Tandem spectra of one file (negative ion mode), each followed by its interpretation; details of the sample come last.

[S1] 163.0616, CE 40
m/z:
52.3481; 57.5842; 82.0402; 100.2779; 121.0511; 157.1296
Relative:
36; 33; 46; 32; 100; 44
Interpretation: Ion formula C7H7N4O-; adduct and structure open. A better scan would help confirm this. Retention 23 s.

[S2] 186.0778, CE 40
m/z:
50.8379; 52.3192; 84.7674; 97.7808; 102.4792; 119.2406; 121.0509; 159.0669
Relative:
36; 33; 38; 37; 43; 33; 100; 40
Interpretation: Ion formula C9H8N5-; adduct and structure open. A better scan would help confirm this. Much of the strong signal is not assigned to this ion. Retention 28 s.

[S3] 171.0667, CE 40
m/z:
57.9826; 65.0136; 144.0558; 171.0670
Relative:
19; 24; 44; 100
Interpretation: Ion formula C9H7N4-; adduct and structure open. A better scan would help confirm this. Retention 32 s.

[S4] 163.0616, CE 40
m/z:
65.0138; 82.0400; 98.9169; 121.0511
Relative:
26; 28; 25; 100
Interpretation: Ion formula C7H7N4O-; adduct and structure open. A better scan would help confirm this. Retention 100 s.

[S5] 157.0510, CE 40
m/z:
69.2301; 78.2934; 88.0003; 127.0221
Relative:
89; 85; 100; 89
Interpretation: Best ion formula, uncertain: C8H5N4-. A better scan would help confirm this. Much of the strong signal is not assigned to this ion. Retention 134 s.

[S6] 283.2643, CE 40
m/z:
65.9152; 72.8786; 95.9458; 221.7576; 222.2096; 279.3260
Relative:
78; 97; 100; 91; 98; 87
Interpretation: Best ion formula, uncertain: C18H35O2-. A better scan would help confirm this. Much of the strong signal is not assigned to this ion. Retention 151 s.

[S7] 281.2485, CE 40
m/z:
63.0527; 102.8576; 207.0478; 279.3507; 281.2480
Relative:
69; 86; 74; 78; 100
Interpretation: Best ion formula, uncertain: C18H33O2-. Much of the strong signal is not assigned to this ion. Retention 154 s.

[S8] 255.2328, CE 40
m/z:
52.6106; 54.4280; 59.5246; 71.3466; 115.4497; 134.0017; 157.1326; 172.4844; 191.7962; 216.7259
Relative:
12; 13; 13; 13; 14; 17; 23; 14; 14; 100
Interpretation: Best ion formula, uncertain: C16H31O2-. Much of the strong signal is not assigned to this ion. Retention 156 s.

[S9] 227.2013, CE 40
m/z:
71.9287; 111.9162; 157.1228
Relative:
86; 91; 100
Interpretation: C14H27O2-; most likely C14H28O2 as [M-H]-. No structure assigned. Retention 170 s.

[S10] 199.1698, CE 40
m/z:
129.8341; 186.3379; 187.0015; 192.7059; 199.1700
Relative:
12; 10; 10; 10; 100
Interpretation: Ion formula C12H23O2-; adduct and structure open. A better scan would help confirm this. Retention 172 s.

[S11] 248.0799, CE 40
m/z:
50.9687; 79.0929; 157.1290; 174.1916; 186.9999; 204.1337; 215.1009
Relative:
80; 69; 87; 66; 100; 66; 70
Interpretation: Likely multiply charged ion. This ion alone may not settle the call. Retention 172 s.

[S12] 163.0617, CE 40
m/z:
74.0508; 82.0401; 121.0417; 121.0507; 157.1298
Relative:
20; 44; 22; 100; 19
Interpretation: Ion formula C7H7N4O-; adduct and structure open. A better scan would help confirm this. Retention 177 s.

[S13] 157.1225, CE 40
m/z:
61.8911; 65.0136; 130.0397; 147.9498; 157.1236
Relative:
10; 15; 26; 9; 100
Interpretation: Ion formula C9H17O2-; adduct and structure open. A better scan would help confirm this. Retention 179 s.

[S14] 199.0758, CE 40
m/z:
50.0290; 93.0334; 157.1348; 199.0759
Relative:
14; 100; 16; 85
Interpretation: Ion formula C13H11O2-; adduct and structure open. A better scan would help confirm this. Retention 194 s.

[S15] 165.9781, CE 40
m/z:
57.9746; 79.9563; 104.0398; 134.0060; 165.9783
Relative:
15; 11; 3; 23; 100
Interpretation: Ion formula C7H4NS2-; adduct and structure open. A better scan would help confirm this. Retention 232 s.

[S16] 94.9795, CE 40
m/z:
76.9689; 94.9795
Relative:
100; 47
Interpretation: Likely inorganic or metal-containing ion. A better scan would help confirm this. Retention 242 s.

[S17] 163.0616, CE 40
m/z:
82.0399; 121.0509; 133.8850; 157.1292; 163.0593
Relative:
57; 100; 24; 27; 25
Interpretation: Ion formula C7H7N4O-; adduct and structure open. A better scan would help confirm this. Retention 254 s.

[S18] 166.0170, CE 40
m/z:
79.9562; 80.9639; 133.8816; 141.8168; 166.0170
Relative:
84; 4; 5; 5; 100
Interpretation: Likely inorganic or metal-containing ion. Retention 326 s.

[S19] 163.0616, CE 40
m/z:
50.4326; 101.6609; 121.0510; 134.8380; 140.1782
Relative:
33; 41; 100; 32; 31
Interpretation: Ion formula C7H7N4O-; adduct and structure open. A better scan would help confirm this. Much of the strong signal is not assigned to this ion. Retention 333 s.

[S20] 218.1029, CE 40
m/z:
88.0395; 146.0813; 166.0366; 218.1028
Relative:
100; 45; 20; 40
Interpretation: C9H16NO5-; most likely C9H17NO5 as [M-H]-. No structure assigned. Retention 349 s.

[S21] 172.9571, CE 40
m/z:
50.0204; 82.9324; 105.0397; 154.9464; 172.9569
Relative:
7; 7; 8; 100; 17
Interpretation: Likely inorganic or metal-containing ion. Retention 381 s.

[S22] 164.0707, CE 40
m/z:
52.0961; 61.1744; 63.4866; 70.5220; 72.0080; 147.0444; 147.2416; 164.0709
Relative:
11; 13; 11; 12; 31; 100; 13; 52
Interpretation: Best ion formula, uncertain: C9H10NO2-. A better scan would help confirm this. Retention 396 s.

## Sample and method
Mass spectrometer: Thermo Q Exactive Orbitrap
Sample: material: DMEM with 10% fetal bovine serum; run type: medium control; treatment: untreated; group: NT; chromatography: HILIC; SeQuant ZIC-pHILIC 5um polymer, 150x2.1mm
Study: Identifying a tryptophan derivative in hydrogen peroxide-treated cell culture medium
